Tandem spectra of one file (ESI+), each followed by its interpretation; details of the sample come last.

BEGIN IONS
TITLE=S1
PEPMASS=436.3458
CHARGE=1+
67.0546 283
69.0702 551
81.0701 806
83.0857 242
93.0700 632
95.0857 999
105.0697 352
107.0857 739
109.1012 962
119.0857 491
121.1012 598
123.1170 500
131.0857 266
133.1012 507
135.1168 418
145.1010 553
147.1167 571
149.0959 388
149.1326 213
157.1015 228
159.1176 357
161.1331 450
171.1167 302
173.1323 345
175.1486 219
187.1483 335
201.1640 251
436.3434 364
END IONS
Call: Small ions: 173.1323 C13H17+, 171.1167 C13H15+, 161.1331 C12H17+, 159.1176 C12H15+, 157.1015 C12H13+, 149.1326 C11H17+, 147.1167 C11H15+, 145.1010 C11H13+, 135.1168 C10H15+, 133.1012 C10H13+, 131.0857 C10H11+, 123.1170 C9H15+, 121.1012 C9H13+, 119.0857 C9H11+, 109.1012 C8H13+, 107.0857 C8H11+, 105.0697 C8H9+, 95.0857 C7H11+, 93.0700 C7H9+, 83.0857 C6H11+, 81.0701 C6H9+, 69.0702 C5H9+, 67.0546 C5H7+. Formula candidates: C23H50NO4S+, score 0.19. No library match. RT = 5.0 min

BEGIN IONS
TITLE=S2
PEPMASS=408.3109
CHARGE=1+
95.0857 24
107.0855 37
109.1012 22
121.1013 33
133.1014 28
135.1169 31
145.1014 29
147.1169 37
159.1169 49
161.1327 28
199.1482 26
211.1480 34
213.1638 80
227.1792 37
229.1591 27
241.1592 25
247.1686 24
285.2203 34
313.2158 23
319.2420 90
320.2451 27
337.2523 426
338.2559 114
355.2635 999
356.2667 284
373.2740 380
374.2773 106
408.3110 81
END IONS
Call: Tentatively 7alpha-hydroxy-3-oxo-5beta-cholan-24-oate, CC(CCC(=O)O)C1CCC2C3C(O)CC4CC(=O)CCC4(C)C3CCC12C or a related isomer (C24H38O4, [M+NH4]+). Likely class: Steroids and steroid derivatives. Confidence 0.68. RT = 5.0 min.
Peak formulas, by exact mass: 408.3110 C24H42NO4+ precursor; 373.2740 C24H37O3+; 355.2635 C24H35O2+; 337.2523 C24H33O+; 319.2420 C24H31+; 213.1638 C16H21+; 159.1169 C12H15+
Ranked candidates for C24H38O4 [M+NH4]+: 30% Apocholic acid, CC(CCC(=O)O)C1CCC2=C3CCC4CC(O)CCC4(C)C3CC(O)C21C; 12% 7alpha-hydroxy-3-oxo-5beta-cholan-24-oate, CC(CCC(=O)O)C1CCC2C3C(O)CC4CC(=O)CCC4(C)C3CCC12C; 58% none of these

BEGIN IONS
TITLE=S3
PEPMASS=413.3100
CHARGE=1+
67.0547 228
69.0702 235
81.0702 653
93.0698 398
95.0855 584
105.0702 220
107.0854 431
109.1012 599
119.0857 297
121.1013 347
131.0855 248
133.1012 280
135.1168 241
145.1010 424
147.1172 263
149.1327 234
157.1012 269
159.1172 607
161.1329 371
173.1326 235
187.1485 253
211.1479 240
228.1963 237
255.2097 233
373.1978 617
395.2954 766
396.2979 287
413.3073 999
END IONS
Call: Small ions: 173.1326 C13H17+, 161.1329 C12H17+, 159.1172 C12H15+, 157.1012 C12H13+, 149.1327 C11H17+, 147.1172 C11H15+, 145.1010 C11H13+, 135.1168 C10H15+, 133.1012 C10H13+, 131.0855 C10H11+, 121.1013 C9H13+, 119.0857 C9H11+, 109.1012 C8H13+, 107.0854 C8H11+, 105.0702 C8H9+, 95.0855 C7H11+, 93.0698 C7H9+, 81.0702 C6H9+, 69.0702 C5H9+, 67.0547 C5H7+. No confident formula. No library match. RT = 4.1 min

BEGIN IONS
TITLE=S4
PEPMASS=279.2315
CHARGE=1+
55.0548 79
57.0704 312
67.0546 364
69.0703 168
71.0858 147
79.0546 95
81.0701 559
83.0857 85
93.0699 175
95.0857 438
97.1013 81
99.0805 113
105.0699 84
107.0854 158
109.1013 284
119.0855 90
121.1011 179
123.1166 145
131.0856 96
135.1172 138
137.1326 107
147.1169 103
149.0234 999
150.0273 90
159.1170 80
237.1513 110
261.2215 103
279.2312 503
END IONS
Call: Composition C18H31O2+; not identified further. Confidence 1.00. RT = 4.9 min.
Peak formulas, by exact mass: 279.2312 C18H31O2+ precursor; 261.2215 C18H29O+; 147.1169 C11H15+; 137.1326 C10H17+; 135.1172 C10H15+; 131.0856 C10H11+; 123.1166 C9H15+; 121.1011 C9H13+; 119.0855 C9H11+; 109.1013 C8H13+; 107.0854 C8H11+; 105.0699 C8H9+; 99.0805 C6H11O+; 97.1013 C7H13+; 95.0857 C7H11+; 93.0699 C7H9+; 83.0857 C6H11+; 81.0701 C6H9+; 79.0546 C6H7+; 71.0858 C5H11+; 69.0703 C5H9+; 67.0546 C5H7+; 57.0704 C4H9+; 55.0548 C4H7+

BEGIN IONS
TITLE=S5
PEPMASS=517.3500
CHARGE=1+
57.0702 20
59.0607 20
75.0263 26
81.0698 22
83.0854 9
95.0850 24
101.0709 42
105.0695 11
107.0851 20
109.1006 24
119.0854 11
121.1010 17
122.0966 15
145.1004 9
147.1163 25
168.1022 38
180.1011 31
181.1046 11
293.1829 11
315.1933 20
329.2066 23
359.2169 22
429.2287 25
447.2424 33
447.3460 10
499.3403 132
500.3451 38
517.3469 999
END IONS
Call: Best ion formula, uncertain: C29H50NaO6+. RT = 4.9 min

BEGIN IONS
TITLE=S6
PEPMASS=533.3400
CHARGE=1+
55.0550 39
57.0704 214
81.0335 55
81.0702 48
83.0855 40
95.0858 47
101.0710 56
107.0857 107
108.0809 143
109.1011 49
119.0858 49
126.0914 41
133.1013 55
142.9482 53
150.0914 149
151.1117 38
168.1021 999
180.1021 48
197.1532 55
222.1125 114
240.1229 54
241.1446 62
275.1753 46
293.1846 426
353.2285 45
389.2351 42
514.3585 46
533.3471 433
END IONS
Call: Small ions: 133.1013 C10H13+, 108.0809 C7H10N+, 107.0857 C8H11+, 101.0710 C4H9N2O+, 57.0704 C4H9+. Formula candidates: C30H49N2O4S+, score 0.22. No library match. RT = 4.7 min

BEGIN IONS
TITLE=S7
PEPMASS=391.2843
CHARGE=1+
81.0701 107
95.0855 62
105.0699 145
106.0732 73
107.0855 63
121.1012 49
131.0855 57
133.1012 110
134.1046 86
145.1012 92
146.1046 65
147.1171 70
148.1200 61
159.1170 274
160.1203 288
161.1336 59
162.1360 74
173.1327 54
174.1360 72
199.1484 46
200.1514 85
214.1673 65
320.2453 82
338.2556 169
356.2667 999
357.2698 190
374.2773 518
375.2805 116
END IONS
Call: Best ion formula, uncertain: C24H39O4+. Much of the strong signal is not assigned to this ion. RT = 4.6 min

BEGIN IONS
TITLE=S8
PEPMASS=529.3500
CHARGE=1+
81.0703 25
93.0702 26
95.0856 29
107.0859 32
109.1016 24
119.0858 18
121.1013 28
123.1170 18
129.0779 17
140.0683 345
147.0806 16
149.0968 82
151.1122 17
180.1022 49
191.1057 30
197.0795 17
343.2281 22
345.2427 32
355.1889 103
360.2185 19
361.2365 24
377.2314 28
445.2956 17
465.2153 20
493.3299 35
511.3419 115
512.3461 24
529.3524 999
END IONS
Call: Ion C30H50NaO6+, likely [M+Na]+ of C30H50O6; structure open. RT = 4.4 min

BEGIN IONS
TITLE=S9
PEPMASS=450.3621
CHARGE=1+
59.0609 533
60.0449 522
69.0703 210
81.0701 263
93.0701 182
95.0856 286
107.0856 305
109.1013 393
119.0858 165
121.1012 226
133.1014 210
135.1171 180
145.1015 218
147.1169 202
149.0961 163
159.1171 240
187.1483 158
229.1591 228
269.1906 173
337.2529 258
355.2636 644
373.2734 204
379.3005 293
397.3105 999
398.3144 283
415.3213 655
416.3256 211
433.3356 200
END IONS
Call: Neutral losses: NH3 to 433.3356. Small ions: 159.1171 C12H15+, 147.1169 C11H15+, 145.1015 C11H13+, 135.1171 C10H15+, 133.1014 C10H13+, 121.1012 C9H13+, 119.0858 C9H11+, 109.1013 C8H13+, 107.0856 C8H11+, 95.0856 C7H11+, 93.0701 C7H9+, 81.0701 C6H9+, 69.0703 C5H9+, 60.0449 C2H6NO+, 59.0609 C2H7N2+. No confident formula. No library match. RT = 5.0 min

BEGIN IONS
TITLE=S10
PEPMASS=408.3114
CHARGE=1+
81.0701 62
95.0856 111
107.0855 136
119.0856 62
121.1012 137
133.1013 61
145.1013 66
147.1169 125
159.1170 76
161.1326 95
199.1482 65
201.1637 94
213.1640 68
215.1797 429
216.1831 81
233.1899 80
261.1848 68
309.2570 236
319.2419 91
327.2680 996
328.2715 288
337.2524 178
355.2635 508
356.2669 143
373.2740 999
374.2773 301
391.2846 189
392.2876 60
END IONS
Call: [M+NH4]+ of C24H38O4; best candidate, uncertain: 12-Ketolithocholic acid, CC(CCC(=O)O)C1CCC2C3CCC4CC(O)CCC4(C)C3CC(=O)C12C. Confidence 0.55. RT = 4.5 min.
Peak formulas, by exact mass: 391.2846 C24H39O4+; 373.2740 C24H37O3+; 355.2635 C24H35O2+; 337.2524 C24H33O+; 327.2680 C23H35O+; 319.2419 C24H31+; 309.2570 C23H33+; 261.1848 C17H25O2+; 233.1899 C16H25O+; 215.1797 C16H23+; 213.1640 C16H21+; 201.1637 C15H21+; 199.1482 C15H19+; 161.1326 C12H17+; 159.1170 C12H15+; 147.1169 C11H15+; 145.1013 C11H13+; 133.1013 C10H13+; 121.1012 C9H13+; 119.0856 C9H11+; 107.0855 C8H11+; 95.0856 C7H11+; 81.0701 C6H9+
Ranked candidates for C24H38O4 [M+NH4]+: 55% 12-Ketolithocholic acid, CC(CCC(=O)O)C1CCC2C3CCC4CC(O)CCC4(C)C3CC(=O)C12C; 7% 7beta-Hydroxy-12-oxo-5beta-cholan-24-oic Acid, CC(CCC(=O)O)C1CCC2C3C(O)CC4CCCCC4(C)C3CC(=O)C12C; 6% 3a,7k-chenodeoxy-cholic-acid, CC(CCC(=O)O)C1CCC2C3C(=O)CC4CC(O)CCC4(C)C3CCC12C; 32% none of these

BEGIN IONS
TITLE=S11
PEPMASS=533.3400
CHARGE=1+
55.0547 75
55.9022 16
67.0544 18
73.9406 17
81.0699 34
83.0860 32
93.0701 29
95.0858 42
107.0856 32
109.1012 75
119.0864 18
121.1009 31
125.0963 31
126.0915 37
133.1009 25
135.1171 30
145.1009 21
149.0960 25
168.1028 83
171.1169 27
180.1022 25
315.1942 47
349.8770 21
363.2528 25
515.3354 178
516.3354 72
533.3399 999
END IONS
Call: Small ions: 171.1169 C13H15+, 145.1009 C11H13+, 135.1171 C10H15+, 133.1009 C10H13+, 121.1009 C9H13+, 119.0864 C9H11+, 109.1012 C8H13+, 107.0856 C8H11+, 95.0858 C7H11+, 93.0701 C7H9+, 83.0860 C6H11+, 81.0699 C6H9+, 67.0544 C5H7+, 55.0547 C4H7+. No confident formula. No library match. RT = 4.3 min

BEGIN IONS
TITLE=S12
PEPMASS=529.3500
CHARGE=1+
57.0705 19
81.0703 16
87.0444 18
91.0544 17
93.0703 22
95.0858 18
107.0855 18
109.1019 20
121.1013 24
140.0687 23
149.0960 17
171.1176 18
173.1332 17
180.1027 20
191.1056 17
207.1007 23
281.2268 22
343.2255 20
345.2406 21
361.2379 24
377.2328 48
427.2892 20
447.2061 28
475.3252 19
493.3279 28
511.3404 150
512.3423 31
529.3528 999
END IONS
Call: Best ion formula, uncertain: C30H50NaO6+. Confidence 0.79. RT = 4.6 min.
Peak formulas, by exact mass: 529.3528 C30H50NaO6+ precursor; 511.3404 C30H48NaO5+; 377.2328 C22H33O5+; 361.2379 C22H33O4+; 281.2268 C21H29+; 207.1007 C12H15O3+; 191.1056 C12H15O2+; 173.1332 C13H17+; 171.1176 C13H15+; 149.0960 C10H13O+; 121.1013 C9H13+; 109.1019 C8H13+; 107.0855 C8H11+; 95.0858 C7H11+; 93.0703 C7H9+; 91.0544 C7H7+; 87.0444 C4H7O2+; 81.0703 C6H9+; 57.0705 C4H9+

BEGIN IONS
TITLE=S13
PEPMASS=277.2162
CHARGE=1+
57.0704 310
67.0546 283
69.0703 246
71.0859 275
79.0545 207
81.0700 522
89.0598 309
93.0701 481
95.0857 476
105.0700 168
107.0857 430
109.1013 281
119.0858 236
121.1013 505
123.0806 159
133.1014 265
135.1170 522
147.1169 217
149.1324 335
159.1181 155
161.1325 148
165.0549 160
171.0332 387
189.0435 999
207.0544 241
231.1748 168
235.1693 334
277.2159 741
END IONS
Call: Composition C18H29O2+; not identified further. Confidence 1.00. RT = 5.0 min.
Peak formulas, by exact mass: 277.2159 C18H29O2+ precursor; 235.1693 C15H23O2+; 231.1748 C16H23O+; 161.1325 C12H17+; 149.1324 C11H17+; 147.1169 C11H15+; 135.1170 C10H15+; 133.1014 C10H13+; 123.0806 C8H11O+; 121.1013 C9H13+; 119.0858 C9H11+; 109.1013 C8H13+; 107.0857 C8H11+; 105.0700 C8H9+; 95.0857 C7H11+; 93.0701 C7H9+; 81.0700 C6H9+; 79.0545 C6H7+; 71.0859 C5H11+; 69.0703 C5H9+; 67.0546 C5H7+; 57.0704 C4H9+

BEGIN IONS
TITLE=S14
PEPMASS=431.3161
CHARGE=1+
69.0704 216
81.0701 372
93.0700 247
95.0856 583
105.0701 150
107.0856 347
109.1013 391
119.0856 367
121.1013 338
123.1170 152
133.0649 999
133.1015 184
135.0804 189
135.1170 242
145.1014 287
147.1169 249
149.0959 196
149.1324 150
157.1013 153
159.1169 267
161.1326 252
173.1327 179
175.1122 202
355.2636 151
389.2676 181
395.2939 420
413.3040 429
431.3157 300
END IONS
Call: Composition C27H43O4+; not identified further. This scan alone may not settle the call. Confidence 0.98. RT = 4.8 min.
Peak formulas, by exact mass: 431.3157 C27H43O4+ precursor; 413.3040 C27H41O3+; 395.2939 C27H39O2+; 389.2676 C24H37O4+; 355.2636 C24H35O2+; 175.1122 C12H15O+; 173.1327 C13H17+; 161.1326 C12H17+; 159.1169 C12H15+; 157.1013 C12H13+; 149.1324 C11H17+; 149.0959 C10H13O+; 147.1169 C11H15+; 145.1014 C11H13+; 135.1170 C10H15+; 135.0804 C9H11O+; 133.1015 C10H13+; 133.0649 C9H9O+; 123.1170 C9H15+; 121.1013 C9H13+; 119.0856 C9H11+; 109.1013 C8H13+; 107.0856 C8H11+; 105.0701 C8H9+; 95.0856 C7H11+; 93.0700 C7H9+; 81.0701 C6H9+; 69.0704 C5H9+

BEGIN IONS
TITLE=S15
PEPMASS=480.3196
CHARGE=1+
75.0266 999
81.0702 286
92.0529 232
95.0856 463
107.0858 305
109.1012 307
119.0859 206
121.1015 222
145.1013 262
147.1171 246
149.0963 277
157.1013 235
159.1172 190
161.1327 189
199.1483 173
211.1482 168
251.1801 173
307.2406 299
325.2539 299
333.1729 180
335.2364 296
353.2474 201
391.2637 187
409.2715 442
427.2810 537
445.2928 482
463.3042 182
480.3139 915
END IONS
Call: Small ions: 161.1327 C12H17+, 159.1172 C12H15+, 157.1013 C12H13+, 147.1171 C11H15+, 145.1013 C11H13+, 121.1015 C9H13+, 119.0859 C9H11+, 109.1012 C8H13+, 107.0858 C8H11+, 95.0856 C7H11+, 81.0702 C6H9+. No confident formula. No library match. RT = 4.1 min

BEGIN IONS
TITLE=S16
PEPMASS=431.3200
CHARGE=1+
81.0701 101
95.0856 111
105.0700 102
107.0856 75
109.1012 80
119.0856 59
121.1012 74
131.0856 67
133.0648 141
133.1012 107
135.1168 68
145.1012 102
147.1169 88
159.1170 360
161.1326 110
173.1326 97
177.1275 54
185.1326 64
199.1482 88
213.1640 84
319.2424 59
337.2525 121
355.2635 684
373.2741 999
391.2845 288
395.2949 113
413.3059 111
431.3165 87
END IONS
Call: Small ions: 173.1326 C13H17+, 161.1326 C12H17+, 159.1170 C12H15+, 147.1169 C11H15+, 145.1012 C11H13+, 135.1168 C10H15+, 133.1012 C10H13+, 131.0856 C10H11+, 121.1012 C9H13+, 119.0856 C9H11+, 109.1012 C8H13+, 107.0856 C8H11+, 105.0700 C8H9+, 95.0856 C7H11+, 81.0701 C6H9+. No confident formula. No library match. RT = 4.6 min

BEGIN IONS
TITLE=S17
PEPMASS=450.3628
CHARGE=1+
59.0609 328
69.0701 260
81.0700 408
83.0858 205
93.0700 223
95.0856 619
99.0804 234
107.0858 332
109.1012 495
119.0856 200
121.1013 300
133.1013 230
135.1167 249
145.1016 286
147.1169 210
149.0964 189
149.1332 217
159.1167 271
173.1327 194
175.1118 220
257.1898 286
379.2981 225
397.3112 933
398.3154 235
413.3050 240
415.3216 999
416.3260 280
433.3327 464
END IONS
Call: Small ions: 173.1327 C13H17+, 159.1167 C12H15+, 149.1332 C11H17+, 149.0964 C10H13O+, 147.1169 C11H15+, 145.1016 C11H13+, 135.1167 C10H15+, 133.1013 C10H13+, 121.1013 C9H13+, 119.0856 C9H11+, 109.1012 C8H13+, 107.0858 C8H11+, 95.0856 C7H11+, 93.0700 C7H9+, 83.0858 C6H11+, 81.0700 C6H9+, 69.0701 C5H9+, 59.0609 C2H7N2+. No confident formula. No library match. RT = 4.8 min

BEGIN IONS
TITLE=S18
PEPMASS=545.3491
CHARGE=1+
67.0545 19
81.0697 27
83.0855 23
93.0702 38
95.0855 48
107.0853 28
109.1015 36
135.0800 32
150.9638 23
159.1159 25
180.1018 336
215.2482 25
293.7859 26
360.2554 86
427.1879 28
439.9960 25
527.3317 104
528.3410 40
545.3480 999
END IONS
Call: Best ion formula, uncertain: C32H49O7+. This scan alone may not settle the call. RT = 4.1 min

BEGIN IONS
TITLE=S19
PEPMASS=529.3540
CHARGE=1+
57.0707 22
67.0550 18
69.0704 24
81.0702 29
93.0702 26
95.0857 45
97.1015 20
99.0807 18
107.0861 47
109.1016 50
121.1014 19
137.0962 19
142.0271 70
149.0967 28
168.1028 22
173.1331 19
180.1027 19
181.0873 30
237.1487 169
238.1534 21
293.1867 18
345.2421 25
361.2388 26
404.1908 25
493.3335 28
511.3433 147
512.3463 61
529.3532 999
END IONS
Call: Ion C30H50NaO6+, likely [M+Na]+ of C30H50O6; structure open. Confidence 0.90. RT = 4.9 min.
Peak formulas, by exact mass: 529.3532 C30H50NaO6+ precursor; 361.2388 C22H33O4+; 293.1867 C19H26NaO+; 237.1487 C14H21O3+; 173.1331 C13H17+; 149.0967 C10H13O+; 142.0271 C6H6O4+•; 137.0962 C9H13O+; 121.1014 C9H13+; 109.1016 C8H13+; 107.0861 C8H11+; 99.0807 C6H11O+; 97.1015 C7H13+; 95.0857 C7H11+; 93.0702 C7H9+; 81.0702 C6H9+; 69.0704 C5H9+; 67.0550 C5H7+; 57.0707 C4H9+
Ranked candidates for C30H50O6 [M+Na]+: 6% CC(C)=CCCC(C)(O)C1CCC(C)(C2CCC(C3(C)CCC(C4(C)C=CC(C(C)(C)O)O4)O3)O2)O1 (in silico); 5% C=C(C)C1CCC(C)(C2CCC3(C)OC(C(=C)CCC(O)C4(C)CCC(C(C)(C)O)O4)CCC3O2)O1; 3% C=C(C)C1CCC(C)(C2CCC3(C)OC(C(C)=CCC4OC(C(C)(C)O)CCC4(C)O)CCC3O2)O1; 86% none of these

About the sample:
Organism or sample type: Rattus norvegicus
Mass spectrometer: Q Exactive
Preparation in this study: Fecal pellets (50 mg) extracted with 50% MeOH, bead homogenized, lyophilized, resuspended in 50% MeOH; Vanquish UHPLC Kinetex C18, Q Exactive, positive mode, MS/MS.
Sample: material: feces
Data set: ONR RatStudy
Tags: Sleep Deprivation
